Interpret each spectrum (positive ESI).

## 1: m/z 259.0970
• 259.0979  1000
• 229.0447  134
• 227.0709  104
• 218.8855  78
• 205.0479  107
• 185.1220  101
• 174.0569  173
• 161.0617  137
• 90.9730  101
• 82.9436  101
Precursor loses CH4O to 227.0709. The ion is C15H15O4+. A better scan would help confirm this. RT = 12.5 min

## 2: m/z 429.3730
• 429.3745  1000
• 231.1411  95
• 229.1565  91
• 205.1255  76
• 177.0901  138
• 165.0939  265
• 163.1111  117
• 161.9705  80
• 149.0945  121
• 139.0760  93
Main product ions: 177.0901 C11H13O2+, 163.1111 C11H15O+, 149.0945 C10H13O+, 139.0760 C8H11O2+. Tentative composition C29H49O2+. RT = 12.6 min

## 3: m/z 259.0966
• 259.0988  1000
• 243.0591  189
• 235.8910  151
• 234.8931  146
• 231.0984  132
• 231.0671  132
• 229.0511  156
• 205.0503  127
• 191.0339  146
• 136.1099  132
Precursor loses C5H8 to 191.0339. Fragments: 231.0671 C13H11O4+, 229.0511 C13H9O4+, 191.0339 C10H7O4+. Tentative composition C15H15O4+. RT = 11.9 min

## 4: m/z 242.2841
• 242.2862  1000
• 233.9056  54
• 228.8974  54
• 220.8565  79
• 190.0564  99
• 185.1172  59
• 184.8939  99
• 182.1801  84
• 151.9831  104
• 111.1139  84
Tentative composition C16H36N+. RT = 12.5 min

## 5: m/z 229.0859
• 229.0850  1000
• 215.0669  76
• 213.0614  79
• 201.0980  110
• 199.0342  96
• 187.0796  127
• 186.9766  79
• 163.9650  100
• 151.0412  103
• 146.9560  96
The ion is C14H13O3+. A better scan would help confirm this. RT = 11.9 min

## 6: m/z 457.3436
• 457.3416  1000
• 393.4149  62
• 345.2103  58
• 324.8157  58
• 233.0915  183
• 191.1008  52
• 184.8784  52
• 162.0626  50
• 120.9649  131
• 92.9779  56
[M+Na]+ of C24H51O4P; best candidate, uncertain: Tris(2-ethylhexyl)phosphate, CCCCC(CC)COP(=O)(OCC(CC)CCCC)OCC(CC)CCCC. RT = 12.3 min

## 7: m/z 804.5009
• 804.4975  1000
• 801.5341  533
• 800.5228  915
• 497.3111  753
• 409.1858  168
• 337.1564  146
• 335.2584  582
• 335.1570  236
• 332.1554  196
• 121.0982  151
No confident match or formula. RT = 12.1 min

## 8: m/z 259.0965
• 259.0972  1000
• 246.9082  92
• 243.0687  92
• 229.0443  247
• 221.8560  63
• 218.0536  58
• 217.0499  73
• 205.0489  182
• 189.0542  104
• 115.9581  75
Precursor loses C3H6 to 217.0499. Peaks explained: 205.0489 C11H9O4+, 189.0542 C11H9O3+. Tentative composition C15H15O4+. RT = 11.8 min

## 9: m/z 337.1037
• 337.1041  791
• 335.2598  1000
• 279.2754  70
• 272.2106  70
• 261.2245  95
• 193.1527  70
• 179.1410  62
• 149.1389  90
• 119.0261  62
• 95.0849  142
Tentative composition C18H18NaO5+. A better scan would help confirm this. RT = 12.1 min

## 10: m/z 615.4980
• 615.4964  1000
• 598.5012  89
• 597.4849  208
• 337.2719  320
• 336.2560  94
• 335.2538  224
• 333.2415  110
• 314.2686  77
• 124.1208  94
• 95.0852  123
Precursor loses H2O to 597.4849. The ion is C37H68NaO5+. This ion alone may not settle the call. RT = 12.6 min

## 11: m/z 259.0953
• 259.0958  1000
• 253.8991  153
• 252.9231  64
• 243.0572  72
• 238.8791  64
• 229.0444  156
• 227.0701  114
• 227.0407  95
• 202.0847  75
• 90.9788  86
Precursor loses CH4O to 227.0701. The ion is C15H15O4+. A better scan would help confirm this. RT = 12.0 min

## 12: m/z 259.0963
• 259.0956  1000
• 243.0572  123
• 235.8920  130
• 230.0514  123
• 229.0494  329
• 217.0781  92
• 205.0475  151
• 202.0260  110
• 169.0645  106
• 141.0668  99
Fragments: 229.0494 C13H9O4+, 205.0475 C11H9O4+, 169.0645 C12H9O+. Tentative composition C15H15O4+. RT = 12.2 min

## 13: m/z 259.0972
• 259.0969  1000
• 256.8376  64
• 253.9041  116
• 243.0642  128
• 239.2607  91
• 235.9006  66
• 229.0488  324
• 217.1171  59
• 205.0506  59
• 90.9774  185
Peaks explained: 243.0642 C14H11O4+, 229.0488 C13H9O4+, 205.0506 C11H9O4+. Tentative composition C15H15O4+. RT = 12.3 min

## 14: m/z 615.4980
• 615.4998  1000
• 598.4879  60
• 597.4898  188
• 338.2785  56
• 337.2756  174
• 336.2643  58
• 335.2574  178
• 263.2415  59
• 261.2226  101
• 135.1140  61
Precursor loses H2O to 597.4898. Fragment formulas: 597.4898 C39H65O4+, 337.2756 C21H37O3+, 335.2574 C21H35O3+. Likely formula C39H66O5 ([M+H]+, ion C39H67O5+). Likely class: Glycerolipids. Estimated probability 0.83. RT = 12.5 min

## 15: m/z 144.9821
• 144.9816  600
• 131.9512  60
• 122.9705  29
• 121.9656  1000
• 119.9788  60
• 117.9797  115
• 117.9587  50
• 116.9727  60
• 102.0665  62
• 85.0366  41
Tentative composition C2H7ClO3P+. A better scan would help confirm this. Some main peaks are unassigned, so the spectrum may be mixed. RT = 11.9 min

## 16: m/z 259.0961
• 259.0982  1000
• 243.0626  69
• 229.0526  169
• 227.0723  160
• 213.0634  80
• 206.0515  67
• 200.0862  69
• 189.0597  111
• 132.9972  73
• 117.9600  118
Tentative composition C15H15O4+. RT = 12.0 min

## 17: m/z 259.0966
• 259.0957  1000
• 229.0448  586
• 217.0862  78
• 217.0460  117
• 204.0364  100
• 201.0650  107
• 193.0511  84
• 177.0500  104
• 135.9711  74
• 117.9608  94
Precursor loses C2H2O to 217.0862. Tentative composition C15H15O4+. RT = 12.1 min

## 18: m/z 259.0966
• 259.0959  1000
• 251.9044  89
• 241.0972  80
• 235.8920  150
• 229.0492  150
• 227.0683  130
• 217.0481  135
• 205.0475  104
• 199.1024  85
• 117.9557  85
Precursor loses C3H6 to 217.0481. Peaks explained: 229.0492 C13H9O4+, 227.0683 C14H11O3+, 217.0481 C12H9O4+. Tentative composition C15H15O4+. RT = 11.8 min

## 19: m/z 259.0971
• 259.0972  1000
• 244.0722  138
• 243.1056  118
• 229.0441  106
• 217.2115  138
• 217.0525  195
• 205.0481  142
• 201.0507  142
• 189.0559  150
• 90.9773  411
Likely formula C15H14O4 ([M+H]+, ion C15H15O4+). RT = 12.5 min

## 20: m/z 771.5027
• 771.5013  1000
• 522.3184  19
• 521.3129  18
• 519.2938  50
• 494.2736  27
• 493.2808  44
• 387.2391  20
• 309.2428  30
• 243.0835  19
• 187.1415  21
No annotation. RT = 12.0 min

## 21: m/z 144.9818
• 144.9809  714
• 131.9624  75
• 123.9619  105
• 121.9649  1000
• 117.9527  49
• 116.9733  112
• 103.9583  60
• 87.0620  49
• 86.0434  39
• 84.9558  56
Reads as inorganic or metal-containing ion. Estimated probability 0.80. RT = 11.8 min

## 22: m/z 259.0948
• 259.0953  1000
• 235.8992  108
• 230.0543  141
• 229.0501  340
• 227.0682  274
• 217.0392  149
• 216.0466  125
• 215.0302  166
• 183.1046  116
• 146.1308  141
Precursor loses CH4O to 227.0682. The ion is C15H15O4+. A better scan would help confirm this. RT = 12.6 min

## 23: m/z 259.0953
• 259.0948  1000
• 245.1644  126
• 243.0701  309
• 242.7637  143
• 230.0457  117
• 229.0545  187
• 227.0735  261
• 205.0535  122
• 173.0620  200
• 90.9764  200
The ion is C15H15O4+. A better scan would help confirm this. Some main peaks are unassigned, so the spectrum may be mixed. RT = 12.3 min

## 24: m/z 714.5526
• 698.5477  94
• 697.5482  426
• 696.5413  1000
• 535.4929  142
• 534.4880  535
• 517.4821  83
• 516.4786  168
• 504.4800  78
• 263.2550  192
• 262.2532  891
Precursor loses H2O to 696.5413, C6H12O6 to 534.4880. Peaks explained: 696.5413 C40H74NO8+, 262.2532 C18H32N+. Tentatively the lipid HexCer 34:2;O3 (C40H75NO9, [M+H]+). Estimated probability 0.51. RT = 11.8 min

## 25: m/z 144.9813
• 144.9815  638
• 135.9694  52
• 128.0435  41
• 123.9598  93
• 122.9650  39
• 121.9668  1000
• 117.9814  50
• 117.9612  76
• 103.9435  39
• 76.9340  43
Tentative composition C2H7ClO3P+. A better scan would help confirm this. Some main peaks are unassigned, so the spectrum may be mixed. RT = 11.9 min

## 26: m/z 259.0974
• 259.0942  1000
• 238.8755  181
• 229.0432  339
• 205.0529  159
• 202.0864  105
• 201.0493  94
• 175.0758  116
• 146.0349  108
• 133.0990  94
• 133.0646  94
Assigned ions: 175.0758 C11H11O2+, 133.0646 C9H9O+. Tentative composition C15H15O4+. RT = 12.3 min

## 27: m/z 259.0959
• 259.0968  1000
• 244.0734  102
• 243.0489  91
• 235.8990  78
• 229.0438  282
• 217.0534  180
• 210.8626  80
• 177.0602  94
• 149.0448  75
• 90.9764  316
The ion is C15H15O4+. A better scan would help confirm this. RT = 12.6 min

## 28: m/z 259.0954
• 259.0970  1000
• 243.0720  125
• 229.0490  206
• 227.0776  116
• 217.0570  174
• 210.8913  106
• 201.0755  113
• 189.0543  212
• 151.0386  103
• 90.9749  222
The ion is C15H15O4+. A better scan would help confirm this. RT = 12.5 min

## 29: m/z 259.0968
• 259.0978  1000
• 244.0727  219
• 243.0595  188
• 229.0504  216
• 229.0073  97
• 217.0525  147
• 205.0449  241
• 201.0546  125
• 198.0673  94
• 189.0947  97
The ion is C15H15O4+. RT = 12.4 min

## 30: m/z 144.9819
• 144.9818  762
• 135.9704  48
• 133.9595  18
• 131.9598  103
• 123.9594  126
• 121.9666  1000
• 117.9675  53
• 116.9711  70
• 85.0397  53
Reads as inorganic or metal-containing ion. Estimated probability 0.80. RT = 12.3 min

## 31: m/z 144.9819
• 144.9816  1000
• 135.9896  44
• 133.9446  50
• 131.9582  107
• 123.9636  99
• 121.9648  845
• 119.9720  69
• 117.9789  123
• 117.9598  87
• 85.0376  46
Reads as inorganic or metal-containing ion. Estimated probability 0.80. RT = 12.4 min

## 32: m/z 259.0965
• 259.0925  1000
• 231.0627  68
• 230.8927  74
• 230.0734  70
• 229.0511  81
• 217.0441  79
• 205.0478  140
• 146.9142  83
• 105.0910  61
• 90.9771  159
Small ions: 105.0910 C5H13O2+. RT = 12.4 min

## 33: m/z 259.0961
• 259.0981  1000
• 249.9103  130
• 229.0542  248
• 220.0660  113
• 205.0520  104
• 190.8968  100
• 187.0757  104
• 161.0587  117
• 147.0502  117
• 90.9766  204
The ion is C15H15O4+. A better scan would help confirm this. RT = 12.4 min

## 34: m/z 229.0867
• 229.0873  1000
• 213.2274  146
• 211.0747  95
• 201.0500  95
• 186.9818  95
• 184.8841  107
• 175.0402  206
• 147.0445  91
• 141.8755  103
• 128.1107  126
Precursor loses H2O to 211.0747. Main product ions: 211.0747 C14H11O2+, 175.0402 C10H7O3+. Tentative composition C14H13O3+. RT = 11.9 min

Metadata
Organism: Citrus sinensis
Instrument: maXis 4G
Preparation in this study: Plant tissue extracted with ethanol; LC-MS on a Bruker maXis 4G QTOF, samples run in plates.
Sample: strain: Parson Brown; genotype: rootstock: Sour Orange; health: Sick; material: Leaf; hlb disease rating: 3.5
Title: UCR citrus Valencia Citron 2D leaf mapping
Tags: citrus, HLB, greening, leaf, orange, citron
